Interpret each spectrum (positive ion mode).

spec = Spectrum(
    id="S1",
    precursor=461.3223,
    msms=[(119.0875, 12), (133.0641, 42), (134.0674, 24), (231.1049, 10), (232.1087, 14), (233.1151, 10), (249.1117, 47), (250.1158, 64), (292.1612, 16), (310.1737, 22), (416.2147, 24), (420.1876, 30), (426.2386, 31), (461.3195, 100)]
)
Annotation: Formula candidates: C23H45N2O7+, score 0.08. Observed at 71 s.

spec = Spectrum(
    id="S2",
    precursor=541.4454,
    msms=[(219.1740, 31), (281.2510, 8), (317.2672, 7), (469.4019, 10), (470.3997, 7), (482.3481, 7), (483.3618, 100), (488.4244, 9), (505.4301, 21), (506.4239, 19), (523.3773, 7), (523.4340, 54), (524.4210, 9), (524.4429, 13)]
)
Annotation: Best ion formula, uncertain: C32H61O6+. Another ion of the same compound would help confirm this. Observed at 114 s.

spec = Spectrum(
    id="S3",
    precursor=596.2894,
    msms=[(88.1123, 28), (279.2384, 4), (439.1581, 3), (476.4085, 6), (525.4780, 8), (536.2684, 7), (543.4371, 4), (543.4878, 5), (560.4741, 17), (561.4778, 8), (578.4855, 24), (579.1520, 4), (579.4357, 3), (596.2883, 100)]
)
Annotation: Precursor loses C2H4O2 to 536.2684. By mass alone: 88.1123 C5H14N+. Observed at 124 s.

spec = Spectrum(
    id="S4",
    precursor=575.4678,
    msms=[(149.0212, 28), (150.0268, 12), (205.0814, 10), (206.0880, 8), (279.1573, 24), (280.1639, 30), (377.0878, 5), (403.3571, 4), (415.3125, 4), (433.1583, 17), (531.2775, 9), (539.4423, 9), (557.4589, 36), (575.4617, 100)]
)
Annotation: Unknown. Observed at 180 s.

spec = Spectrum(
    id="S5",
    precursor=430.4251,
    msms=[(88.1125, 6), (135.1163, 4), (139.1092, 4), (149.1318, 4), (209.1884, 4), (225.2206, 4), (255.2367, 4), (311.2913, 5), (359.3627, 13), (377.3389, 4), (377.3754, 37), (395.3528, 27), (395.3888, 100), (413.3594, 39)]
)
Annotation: Precursor loses H2O + NH3 to 395.3888. By mass alone: 88.1125 C5H14N+. Observed at 225 s.

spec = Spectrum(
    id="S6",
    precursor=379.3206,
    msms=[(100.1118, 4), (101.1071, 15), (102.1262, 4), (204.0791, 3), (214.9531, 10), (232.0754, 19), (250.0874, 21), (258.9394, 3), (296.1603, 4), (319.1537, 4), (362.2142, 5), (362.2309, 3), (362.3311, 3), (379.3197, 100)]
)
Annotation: By mass alone: 101.1071 C5H13N2+, 100.1118 C6H14N+. Observed at 294 s.

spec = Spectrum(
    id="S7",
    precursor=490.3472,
    msms=[(249.0705, 6), (305.1338, 16), (361.1937, 40, "C21H30O3P+ (loss of C8H19N)"), (417.2574, 31), (455.3473, 2), (473.3168, 100, "C29H46O3P+ (loss of NH3)"), (490.3400, 12, "precursor")]
)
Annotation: Best ion formula, uncertain: C29H49NO3P+. Observed at 279 s.
Possible structures for C29H45O3P [M+NH4]+ (probability): bis(2,4-ditert-butylphenyl) methyl phosphite, COP(Oc1ccc(C(C)(C)C)cc1C(C)(C)C)Oc1ccc(C(C)(C)C)cc1C(C)(C)C, p=0.30; CC(C)(C)c1ccc(OP(C)(=O)Oc2ccc(C(C)(C)C)cc2C(C)(C)C)c(C(C)(C)C)c1, p=0.11; not listed, p=0.59

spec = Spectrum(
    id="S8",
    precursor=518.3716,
    msms=[(159.0645, 54, "C7H11O4+"), (247.2370, 4), (265.2533, 9, "C18H33O+"), (381.2990, 100, "C23H41O4+ (loss of C4H11NO4)"), (441.3199, 43, "C25H45O6+ (loss of C2H7NO2)"), (459.2548, 2), (460.3489, 3), (483.3456, 2), (483.3671, 9), (483.4058, 2), (501.3196, 3), (501.3419, 10, "C27H49O8+ (loss of NH3)"), (501.3766, 5), (518.3695, 96, "precursor")]
)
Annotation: Tentatively 2,3-diacetyloxypropyl 12-acetyloxyoctadecanoate, CCCCCCC(CCCCCCCCCCC(=O)OCC(COC(C)=O)OC(C)=O)OC(C)=O or a related isomer (C27H48O8, [M+NH4]+). Observed at 180 s.
Possible structures for C27H48O8 [M+NH4]+ (probability): 2,3-diacetyloxypropyl 12-acetyloxyoctadecanoate, CCCCCCC(CCCCCCCCCCC(=O)OCC(COC(C)=O)OC(C)=O)OC(C)=O, p=0.39; 1,3-diacetyloxypropan-2-yl 12-acetyloxyoctadecanoate, CCCCCCC(CCCCCCCCCCC(=O)OC(COC(C)=O)COC(C)=O)OC(C)=O, p=0.07; 2,3-diacetyloxypropyl 10-acetyloxyoctadecanoate, CCCCCCCCC(CCCCCCCCC(=O)OCC(COC(C)=O)OC(C)=O)OC(C)=O, p=0.04; not listed, p=0.50

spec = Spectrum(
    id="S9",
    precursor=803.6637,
    msms=[(184.0729, 22, "C5H15NO4P+"), (301.1424, 1), (413.2671, 56), (620.4669, 3, "C33H67NO7P+ (loss of C12H25N)"), (713.4776, 1), (743.4619, 1), (744.4617, 2), (785.5963, 2), (803.6648, 100, "precursor")]
)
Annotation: A weak lead: SM 40:1;O3, C45H91N2O7P, [M+H]+. Observed at 318 s.

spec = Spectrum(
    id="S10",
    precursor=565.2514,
    msms=[(215.1421, 2), (223.0516, 13, "C11H12O3P+"), (241.0603, 2), (271.2061, 4, "C19H27O+"), (279.1145, 8, "C15H20O3P+"), (297.1242, 1), (335.1765, 6, "C19H28O3P+"), (397.0605, 3, "C17H19O7P2+ (loss of C12H24)"), (413.3275, 2), (453.1234, 15, "C21H27O7P2+ (loss of C8H16)"), (509.1855, 63, "C25H35O7P2+ (loss of C4H8)"), (565.2490, 100, "precursor")]
)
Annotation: Best ion formula, uncertain: C29H43O7P2+. Observed at 286 s.

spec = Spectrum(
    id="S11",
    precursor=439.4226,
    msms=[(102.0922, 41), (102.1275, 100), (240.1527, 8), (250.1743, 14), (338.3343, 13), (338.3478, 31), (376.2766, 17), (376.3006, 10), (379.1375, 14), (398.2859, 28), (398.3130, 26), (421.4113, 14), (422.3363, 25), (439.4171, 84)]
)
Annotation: Precursor loses H2O to 421.4113. By mass alone: 102.1275 C6H16N+. Observed at 269 s.

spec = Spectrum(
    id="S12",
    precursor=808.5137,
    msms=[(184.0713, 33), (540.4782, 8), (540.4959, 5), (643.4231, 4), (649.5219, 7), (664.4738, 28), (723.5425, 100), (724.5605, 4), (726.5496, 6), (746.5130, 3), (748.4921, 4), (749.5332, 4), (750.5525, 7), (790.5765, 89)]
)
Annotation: Best ion formula, uncertain: C44H75NO10P+. This scan alone may not settle the call. Observed at 312 s.

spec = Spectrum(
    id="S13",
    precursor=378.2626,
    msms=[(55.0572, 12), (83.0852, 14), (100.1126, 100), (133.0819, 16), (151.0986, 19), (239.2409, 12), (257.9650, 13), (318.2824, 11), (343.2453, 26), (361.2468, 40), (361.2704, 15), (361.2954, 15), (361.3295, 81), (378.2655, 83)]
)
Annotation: By mass alone: 100.1126 C6H14N+, 83.0852 C6H11+. Observed at 187 s.

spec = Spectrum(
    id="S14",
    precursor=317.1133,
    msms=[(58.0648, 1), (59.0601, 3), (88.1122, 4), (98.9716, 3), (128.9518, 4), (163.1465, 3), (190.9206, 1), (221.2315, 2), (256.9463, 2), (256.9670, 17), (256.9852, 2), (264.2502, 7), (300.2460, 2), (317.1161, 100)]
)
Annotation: By mass alone: 88.1122 C5H14N+, 59.0601 C2H7N2+, 58.0648 C3H8N+. Observed at 296 s.

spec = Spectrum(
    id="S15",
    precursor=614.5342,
    msms=[(171.0982, 6), (245.2285, 14), (263.2387, 21), (281.2473, 100, "C18H33O2+"), (299.2577, 28, "C18H35O3+"), (317.2693, 66, "C18H37O4+"), (329.2407, 7), (336.1332, 6), (561.4455, 5), (561.4822, 20), (561.5060, 9, "C33H69O6+ (loss of C3H3N)"), (579.4947, 72, "C36H67O5+ (loss of H2O + NH3)"), (597.5081, 59, "C36H69O6+ (loss of NH3)"), (614.5325, 49, "precursor")]
)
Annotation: Ion C36H72NO6+, likely [M+NH4]+ of C36H68O6; structure open. Observed at 195 s.

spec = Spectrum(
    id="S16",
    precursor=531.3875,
    msms=[(119.0850, 14, "C9H11+"), (133.0636, 3, "C9H9O+"), (235.1494, 1), (243.1023, 1), (263.1287, 1), (307.1195, 1), (397.1986, 3), (411.1850, 2), (472.2884, 4), (531.3867, 100, "precursor")]
)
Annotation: Ion C27H56NaO8+, likely [M+Na]+ of C27H56O8; structure open. Another ion of the same compound would help confirm this. Observed at 119 s.

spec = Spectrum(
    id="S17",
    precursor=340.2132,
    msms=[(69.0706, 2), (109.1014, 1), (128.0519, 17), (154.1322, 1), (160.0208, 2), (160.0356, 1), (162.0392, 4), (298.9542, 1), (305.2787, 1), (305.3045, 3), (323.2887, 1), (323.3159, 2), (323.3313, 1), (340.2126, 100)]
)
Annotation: By mass alone: 109.1014 C8H13+, 69.0706 C5H9+. Observed at 240 s.

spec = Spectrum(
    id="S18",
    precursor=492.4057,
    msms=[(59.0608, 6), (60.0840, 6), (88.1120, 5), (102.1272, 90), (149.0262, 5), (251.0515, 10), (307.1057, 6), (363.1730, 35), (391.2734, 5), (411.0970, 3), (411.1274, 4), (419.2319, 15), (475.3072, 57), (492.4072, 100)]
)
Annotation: By mass alone: 102.1272 C6H16N+, 88.1120 C5H14N+, 59.0608 C2H7N2+. Observed at 299 s.

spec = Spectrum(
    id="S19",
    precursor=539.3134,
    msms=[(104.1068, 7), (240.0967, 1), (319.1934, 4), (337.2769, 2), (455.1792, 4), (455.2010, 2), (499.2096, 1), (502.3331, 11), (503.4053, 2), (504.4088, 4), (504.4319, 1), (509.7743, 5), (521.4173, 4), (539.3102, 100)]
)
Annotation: By mass alone: 104.1068 C5H14NO+. Observed at 78 s.

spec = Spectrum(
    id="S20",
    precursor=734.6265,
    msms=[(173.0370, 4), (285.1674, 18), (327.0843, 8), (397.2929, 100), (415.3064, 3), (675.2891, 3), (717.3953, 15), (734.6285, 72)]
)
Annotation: Formula candidates: C43H85NNaO6+, score 0.08. Observed at 269 s.

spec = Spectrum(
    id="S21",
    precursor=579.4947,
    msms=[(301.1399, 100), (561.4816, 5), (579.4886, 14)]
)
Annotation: Formula candidates: C31H67N2O7+, score 0.26. Observed at 187 s.

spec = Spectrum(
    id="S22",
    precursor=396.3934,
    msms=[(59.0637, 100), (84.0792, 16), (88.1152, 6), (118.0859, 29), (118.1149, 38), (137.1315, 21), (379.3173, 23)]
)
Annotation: By mass alone: 137.1315 C10H17+, 118.0859 C5H12NO2+. Observed at 311 s.

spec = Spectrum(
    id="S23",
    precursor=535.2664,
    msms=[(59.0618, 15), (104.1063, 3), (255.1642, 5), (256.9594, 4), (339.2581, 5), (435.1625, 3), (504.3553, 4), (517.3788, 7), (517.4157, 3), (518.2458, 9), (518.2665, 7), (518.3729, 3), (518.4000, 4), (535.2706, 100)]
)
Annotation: By mass alone: 104.1063 C5H14NO+. Observed at 106 s.

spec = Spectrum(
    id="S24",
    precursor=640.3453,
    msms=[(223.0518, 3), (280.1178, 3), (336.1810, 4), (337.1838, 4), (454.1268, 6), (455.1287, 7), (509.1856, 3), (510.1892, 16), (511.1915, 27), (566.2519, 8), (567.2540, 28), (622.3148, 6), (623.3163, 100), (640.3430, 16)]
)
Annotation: Precursor loses NH3 to 623.3163. Observed at 281 s.

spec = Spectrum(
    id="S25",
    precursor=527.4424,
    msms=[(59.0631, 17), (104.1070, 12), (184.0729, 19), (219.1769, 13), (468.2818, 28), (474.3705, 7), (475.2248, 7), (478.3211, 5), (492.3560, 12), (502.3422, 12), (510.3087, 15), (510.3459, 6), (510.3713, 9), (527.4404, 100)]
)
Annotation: By mass alone: 104.1070 C5H14NO+. Observed at 88 s.

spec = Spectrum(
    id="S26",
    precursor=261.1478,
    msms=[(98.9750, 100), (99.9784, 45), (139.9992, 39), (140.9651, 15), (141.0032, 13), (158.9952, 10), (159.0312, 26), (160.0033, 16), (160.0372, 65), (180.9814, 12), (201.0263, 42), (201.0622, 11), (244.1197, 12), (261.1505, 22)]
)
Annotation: Precursor loses NH3 to 244.1197. Observed at 242 s.

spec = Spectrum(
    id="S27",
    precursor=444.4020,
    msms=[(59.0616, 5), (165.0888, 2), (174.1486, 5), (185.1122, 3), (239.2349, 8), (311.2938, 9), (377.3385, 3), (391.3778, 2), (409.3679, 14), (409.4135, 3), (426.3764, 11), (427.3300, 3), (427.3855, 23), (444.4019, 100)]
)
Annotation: Best ion formula, uncertain: C26H54NO4+. This scan alone may not settle the call. Observed at 263 s.

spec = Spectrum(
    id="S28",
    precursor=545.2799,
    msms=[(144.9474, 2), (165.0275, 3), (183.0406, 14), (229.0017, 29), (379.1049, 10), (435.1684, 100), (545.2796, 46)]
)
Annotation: Formula candidates: C32H43NaO4P+, score 0.08. Observed at 180 s.

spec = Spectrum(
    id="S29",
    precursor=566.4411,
    msms=[(147.1149, 2), (287.2748, 4), (369.3521, 100, "C27H45+ (loss of C6H15NO6)"), (566.4435, 22, "precursor")]
)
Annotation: Tentatively cholesteryl galactoside, CC(C)CCCC(C)C1CCC2C3CC=C4CC(OC5OC(CO)C(O)C(O)C5O)CCC4(C)C3CCC12C or a related isomer (C33H56O6, [M+NH4]+). Observed at 245 s.
Possible structures for C33H56O6 [M+NH4]+ (probability): cholesteryl galactoside, CC(C)CCCC(C)C1CCC2C3CC=C4CC(OC5OC(CO)C(O)C(O)C5O)CCC4(C)C3CCC12C, p=0.64; not listed, p=0.36

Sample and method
Method: QTOF positive mode
Run type: pooled QC
Study: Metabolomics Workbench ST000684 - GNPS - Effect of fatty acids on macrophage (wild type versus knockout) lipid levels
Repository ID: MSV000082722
